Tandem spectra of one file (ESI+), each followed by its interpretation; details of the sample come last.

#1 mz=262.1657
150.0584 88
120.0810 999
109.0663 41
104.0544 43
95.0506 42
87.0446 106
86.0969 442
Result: Tentative composition C12H24NO5+. A better scan would help confirm this. (p = 0.63). It comes off at 1.4 min.
Fragment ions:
  86.0969 = C5H12N+ loss of C7H12O5
  87.0446 = C4H7O2+ loss of C8H17NO3
  120.0810 = C8H10N+ loss of C4H14O5

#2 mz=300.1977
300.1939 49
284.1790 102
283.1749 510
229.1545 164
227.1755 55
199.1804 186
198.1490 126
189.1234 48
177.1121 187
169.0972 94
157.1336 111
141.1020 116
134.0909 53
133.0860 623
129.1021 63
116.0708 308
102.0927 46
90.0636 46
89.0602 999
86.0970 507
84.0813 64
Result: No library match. Formula: undetermined. Small ions: 116.0708 C5H10NO2+, 89.0602 C4H9O2+, 86.0970 C5H12N+, 84.0813 C5H10N+. Possible markers: 89.0602 (polyethylene glycol unit), 86.0970 (leucine or isoleucine immonium). It comes off at 1.4 min.

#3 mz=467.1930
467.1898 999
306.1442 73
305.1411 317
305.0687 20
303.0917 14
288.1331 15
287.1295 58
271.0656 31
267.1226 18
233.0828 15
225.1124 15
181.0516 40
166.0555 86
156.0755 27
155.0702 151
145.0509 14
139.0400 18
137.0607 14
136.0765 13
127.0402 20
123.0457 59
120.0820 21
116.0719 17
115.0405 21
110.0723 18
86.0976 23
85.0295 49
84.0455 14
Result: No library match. Formula: undetermined. Losses from the precursor: C6H10O5 to 305.1411, C6H12O6 to 287.1295. It comes off at 1.4 min.

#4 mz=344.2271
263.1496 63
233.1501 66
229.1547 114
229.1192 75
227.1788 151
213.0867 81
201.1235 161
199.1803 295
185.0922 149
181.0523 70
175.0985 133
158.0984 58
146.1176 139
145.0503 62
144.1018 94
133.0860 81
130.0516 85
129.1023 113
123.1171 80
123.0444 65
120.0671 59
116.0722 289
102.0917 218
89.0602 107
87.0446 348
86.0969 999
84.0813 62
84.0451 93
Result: Tentative composition C14H34NO8+. A better scan would help confirm this. (p = 0.87). It comes off at 1.5 min.
Fragment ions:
  87.0446 = C4H7O2+
  89.0602 = C4H9O2+
  123.0444 = C7H7O2+
  123.1171 = C9H15+
  133.0860 = C6H13O3+
  145.0503 = C6H9O4+ loss of C8H25NO4
  175.0985 = C11H13NO+•
  263.1496 = C12H23O6+ loss of C2H11NO2

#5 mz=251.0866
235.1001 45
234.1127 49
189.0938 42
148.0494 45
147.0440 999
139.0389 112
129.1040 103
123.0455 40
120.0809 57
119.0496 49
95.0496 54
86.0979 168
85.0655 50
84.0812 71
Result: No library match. Formula: undetermined. Small ions: 120.0809 C8H10N+, 95.0496 C6H7O+, 84.0812 C5H10N+. It comes off at 1.5 min.

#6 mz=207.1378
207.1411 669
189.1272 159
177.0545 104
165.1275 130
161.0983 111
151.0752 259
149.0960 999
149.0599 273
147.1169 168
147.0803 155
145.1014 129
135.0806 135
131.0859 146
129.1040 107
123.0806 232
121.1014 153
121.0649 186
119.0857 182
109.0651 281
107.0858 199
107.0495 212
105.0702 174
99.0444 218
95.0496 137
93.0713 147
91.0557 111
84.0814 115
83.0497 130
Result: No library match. Formula: undetermined. Losses from the precursor: H2O to 189.1272, C2H2O to 165.1275, C4H8 to 151.0752, C2H4O2 to 147.1169. Small ions: 165.1275 C11H17O+, 147.1169 C11H15+, 145.1014 C11H13+, 135.0806 C9H11O+, 131.0859 C10H11+, 123.0806 C8H11O+, 121.1014 C9H13+, 121.0649 C8H9O+, 119.0857 C9H11+, 109.0651 C7H9O+, 107.0858 C8H11+, 107.0495 C7H7O+, 105.0702 C8H9+, 99.0444 C5H7O2+, 95.0496 C6H7O+, 84.0814 C5H10N+, 83.0497 C5H7O+. It comes off at 1.5 min.

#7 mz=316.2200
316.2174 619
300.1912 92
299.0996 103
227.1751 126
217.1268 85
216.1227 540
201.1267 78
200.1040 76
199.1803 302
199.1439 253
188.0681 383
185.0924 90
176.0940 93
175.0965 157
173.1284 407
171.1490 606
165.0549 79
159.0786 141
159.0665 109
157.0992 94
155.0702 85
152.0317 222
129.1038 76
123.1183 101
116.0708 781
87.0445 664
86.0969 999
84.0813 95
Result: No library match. Formula: undetermined. Small ions: 116.0708 C5H10NO2+, 87.0445 C4H7O2+, 86.0969 C5H12N+, 84.0813 C5H10N+. Possible markers: 86.0969 (leucine or isoleucine immonium). It comes off at 1.5 min.

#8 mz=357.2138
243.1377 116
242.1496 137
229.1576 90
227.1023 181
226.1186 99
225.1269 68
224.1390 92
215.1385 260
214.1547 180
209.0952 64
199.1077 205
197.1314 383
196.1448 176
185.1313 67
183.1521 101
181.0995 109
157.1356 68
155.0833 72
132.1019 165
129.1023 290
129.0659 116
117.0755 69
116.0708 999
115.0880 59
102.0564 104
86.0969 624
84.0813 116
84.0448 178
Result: Tentative composition C16H29N4O5+. (p = 0.61). It comes off at 1.6 min.
Fragment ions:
  84.0448 = C4H6NO+
  84.0813 = C5H10N+
  86.0969 = C5H12N+
  116.0708 = C5H10NO2+
  129.0659 = C5H9N2O2+
  129.1023 = C6H13N2O+
  132.1019 = C6H14NO2+
  196.1448 = C10H18N3O+ loss of C6H11NO4
  199.1077 = C9H15N2O3+ loss of C7H14N2O2
  214.1547 = C10H20N3O2+ loss of C6H9NO3
  215.1385 = C10H19N2O3+ loss of C6H10N2O2
  224.1390 = C11H18N3O2+ loss of C5H11NO3
  226.1186 = C10H16N3O3+ loss of C6H13NO2
  227.1023 = C10H15N2O4+ loss of C6H14N2O
  242.1496 = C11H20N3O3+ loss of C5H9NO2
  243.1377 = C14H17N3O+•
Candidates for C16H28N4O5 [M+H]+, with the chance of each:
  Gln-Leu-Pro, CC(C)CC(NC(=O)C(N)CCC(N)=O)C(=O)N1CCCC1C(=O)O: 0.14
  Gln-Ile-Pro, CCC(C)C(NC(=O)C(N)CCC(N)=O)C(=O)N1CCCC1C(=O)O: 0.08
  Leu-Gln-Pro, CC(C)CC(N)C(=O)NC(CCC(N)=O)C(=O)N1CCCC1C(=O)O: 0.04
  other: 0.74

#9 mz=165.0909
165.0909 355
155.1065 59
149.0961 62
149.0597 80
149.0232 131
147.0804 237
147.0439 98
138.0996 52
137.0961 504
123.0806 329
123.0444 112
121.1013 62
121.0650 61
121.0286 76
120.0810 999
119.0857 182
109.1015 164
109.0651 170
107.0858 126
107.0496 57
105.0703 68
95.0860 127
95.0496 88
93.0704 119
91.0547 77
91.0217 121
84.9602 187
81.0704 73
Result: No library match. Formula: undetermined. Losses from the precursor: H2O to 147.0804, CO to 137.0961, C2H2O to 123.0806, CH2O2 to 119.0857. Small ions: 123.0806 C8H11O+, 123.0444 C7H7O2+, 121.1013 C9H13+, 121.0650 C8H9O+, 120.0810 C8H10N+, 119.0857 C9H11+, 109.1015 C8H13+, 109.0651 C7H9O+, 107.0858 C8H11+, 107.0496 C7H7O+, 105.0703 C8H9+, 95.0860 C7H11+, 95.0496 C6H7O+, 93.0704 C7H9+, 91.0547 C7H7+, 81.0704 C6H9+. Possible markers: 120.0810 (phenylalanine immonium). It comes off at 1.6 min.

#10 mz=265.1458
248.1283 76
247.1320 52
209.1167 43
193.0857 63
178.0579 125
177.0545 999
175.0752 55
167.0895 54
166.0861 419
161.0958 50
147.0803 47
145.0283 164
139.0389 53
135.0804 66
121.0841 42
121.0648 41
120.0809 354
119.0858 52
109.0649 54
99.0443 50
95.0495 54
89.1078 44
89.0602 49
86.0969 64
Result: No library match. Formula: undetermined. Small ions: 120.0809 C8H10N+, 119.0858 C9H11+, 86.0969 C5H12N+. Possible markers: 120.0809 (phenylalanine immonium). It comes off at 1.7 min.

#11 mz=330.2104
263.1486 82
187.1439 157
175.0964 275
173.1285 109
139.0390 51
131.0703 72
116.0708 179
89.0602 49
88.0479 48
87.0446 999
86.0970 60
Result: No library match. Ranked ion formulas (unconfirmed): C17H32NO3S+ 0.11. Small ions: 131.0703 C6H11O3+, 116.0708 C5H10NO2+, 87.0446 C4H7O2+, 86.0970 C5H12N+. It comes off at 1.7 min.

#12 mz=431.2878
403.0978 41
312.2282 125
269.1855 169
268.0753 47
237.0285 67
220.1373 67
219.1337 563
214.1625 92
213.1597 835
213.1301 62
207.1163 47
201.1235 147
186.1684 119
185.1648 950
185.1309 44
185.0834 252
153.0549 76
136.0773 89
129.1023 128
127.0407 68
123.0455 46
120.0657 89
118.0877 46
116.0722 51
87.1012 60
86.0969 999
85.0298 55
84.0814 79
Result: Likely formula C20H38N4O6 ([M+H]+, ion C20H39N4O6+). (p = 0.79). It comes off at 1.7 min.
Fragment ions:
  84.0814 = C5H10N+
  86.0969 = C5H12N+
  120.0657 = C4H10NO3+
  129.1023 = C6H13N2O+
  153.0549 = C8H9O3+
  185.0834 = C12H11NO+•
  185.1648 = C10H21N2O+
  201.1235 = C9H17N2O3+
  207.1163 = C16H15+
  213.1597 = C11H21N2O2+
  219.1337 = C9H19N2O4+
  269.1855 = C14H25N2O3+ loss of C6H14N2O3
  312.2282 = C16H30N3O3+ loss of C4H9NO3

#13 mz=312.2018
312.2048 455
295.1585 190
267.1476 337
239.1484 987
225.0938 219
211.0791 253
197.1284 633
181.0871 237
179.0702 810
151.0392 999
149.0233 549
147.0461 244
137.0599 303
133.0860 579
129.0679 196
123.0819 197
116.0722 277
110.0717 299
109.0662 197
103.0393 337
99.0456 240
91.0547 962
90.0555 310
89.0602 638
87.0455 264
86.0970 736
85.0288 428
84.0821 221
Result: Tentative composition C13H30NO7+. A better scan would help confirm this. (p = 0.89). It comes off at 1.7 min.
Fragment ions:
  85.0288 = C4H5O2+
  89.0602 = C4H9O2+
  91.0547 = C7H7+
  103.0393 = C4H7O3+
  133.0860 = C6H13O3+ loss of C7H17NO4
  137.0599 = C8H9O2+ loss of C5H21NO5
  151.0392 = C8H7O3+ loss of C5H23NO4
  239.1484 = C10H23O6+ loss of C3H7NO
  312.2048 = precursor

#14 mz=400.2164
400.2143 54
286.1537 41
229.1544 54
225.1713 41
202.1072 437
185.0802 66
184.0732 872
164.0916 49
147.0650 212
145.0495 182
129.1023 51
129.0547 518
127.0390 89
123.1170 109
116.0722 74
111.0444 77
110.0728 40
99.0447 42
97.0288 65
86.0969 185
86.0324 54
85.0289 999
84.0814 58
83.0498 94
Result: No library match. Ranked ion formulas (unconfirmed): C20H34NO5S+ 0.09. Small ions: 129.1023 C6H13N2O+, 129.0547 C6H9O3+, 123.1170 C9H15+, 111.0444 C6H7O2+, 97.0288 C5H5O2+, 86.0969 C5H12N+, 85.0289 C4H5O2+, 84.0814 C5H10N+, 83.0498 C5H7O+. It comes off at 1.7 min.

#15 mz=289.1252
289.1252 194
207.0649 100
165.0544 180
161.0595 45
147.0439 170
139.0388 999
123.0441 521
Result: Likely formula C11H22O7 ([M+Na]+, ion C11H22NaO7+). Another ion of the same compound would help confirm this. (p = 0.71). It comes off at 1.7 min.
Fragment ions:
  123.0441 = C7H7O2+ loss of C4H15NaO5
  139.0388 = C7H7O3+ loss of C4H15NaO4
  147.0439 = C9H7O2+ loss of C2H15NaO5
  161.0595 = C10H9O2+ loss of CH13NaO5
  165.0544 = C9H9O3+ loss of C2H13NaO4
  289.1252 = precursor

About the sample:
Source given for the study: environmental samples
Acquired on: Q-Exactive
Preparation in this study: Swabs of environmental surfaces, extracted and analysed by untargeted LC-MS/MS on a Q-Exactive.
Material: environmental swab
Setting: human habitat
Data set: MS Human Habitat Group 2
